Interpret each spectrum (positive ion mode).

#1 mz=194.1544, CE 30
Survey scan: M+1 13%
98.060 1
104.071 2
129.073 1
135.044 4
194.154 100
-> Ion formula probably C12H20NO+. A better scan would help confirm this. RT = 12.7 min

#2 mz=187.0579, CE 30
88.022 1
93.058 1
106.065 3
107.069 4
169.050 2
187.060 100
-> Unassigned. The spectrum may be mixed. RT = 12.7 min

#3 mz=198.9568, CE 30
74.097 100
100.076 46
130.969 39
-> Likely salt cluster ion: C2HO3F3Na3+. A better scan would help confirm this. (p = 0.93) The spectrum may be mixed. RT = 12.7 min

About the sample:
Sample origin: Arabidopsis thaliana
Acquired on: Thermo Q Exactive HF hybrid Orbitrap
Method: lipidomics, CSH C18, positive mode
Material: plant tissue
Data set: Arabidopsis Nit1 knockout metabolomics
Accession: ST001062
